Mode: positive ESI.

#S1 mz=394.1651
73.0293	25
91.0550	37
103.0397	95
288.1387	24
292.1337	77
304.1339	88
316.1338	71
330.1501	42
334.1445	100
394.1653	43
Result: Losses from the precursor: C2H4O2 to 334.1445, CH2O2 + H2O to 330.1501. Fragment formulas: 334.1445 C21H20NO3+, 103.0397 C4H7O3+. Ion C23H24NO5+, likely [M+H]+ of C23H23NO5; structure open. (p = 0.75). It comes off at 8.5 min.

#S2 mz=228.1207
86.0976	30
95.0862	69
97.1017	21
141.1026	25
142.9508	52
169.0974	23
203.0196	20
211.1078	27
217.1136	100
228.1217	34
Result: Fragments with one fitting formula: 97.1017 C7H13+. It comes off at 10.1 min.

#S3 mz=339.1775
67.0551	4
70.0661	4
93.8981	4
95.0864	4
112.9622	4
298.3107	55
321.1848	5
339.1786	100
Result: Fragments with one fitting formula: 95.0864 C7H11+, 67.0551 C5H7+. It comes off at 10.8 min.

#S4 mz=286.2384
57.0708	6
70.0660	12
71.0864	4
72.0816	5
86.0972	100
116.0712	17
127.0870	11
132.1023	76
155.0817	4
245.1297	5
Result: Tentatively 2-(decanoylamino)hexanoic acid, CCCCCCCCCC(=O)NC(CCCC)C(=O)O or a related isomer (C16H31NO3, [M+H]+). Likely class: Carboxylic acids and derivatives. (p = 0.51). It comes off at 10.9 min.
Candidates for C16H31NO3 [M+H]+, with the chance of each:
  Leu-C10:0, CCCCCCCCCC(=O)NC(CC(C)C)C(=O)O: 0.30
  2-(decanoylamino)hexanoic acid, CCCCCCCCCC(=O)NC(CCCC)C(=O)O: 0.04
  2-(decanoylamino)-3-methylpentanoic acid, CCCCCCCCCC(=O)NC(C(=O)O)C(C)CC (in silico): 0.03
  not listed: 0.63

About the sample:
Sample origin: Bacteroides vulgatus
Acquired on: Q Exactive
Preparation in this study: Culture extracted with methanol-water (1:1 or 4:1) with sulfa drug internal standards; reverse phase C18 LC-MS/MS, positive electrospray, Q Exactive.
Strain: ATCC 8482
Treatment: no chemical mixture (control)
Extract: methanol-water 1:1
Method: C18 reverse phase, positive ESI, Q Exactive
Time: 18 h
Data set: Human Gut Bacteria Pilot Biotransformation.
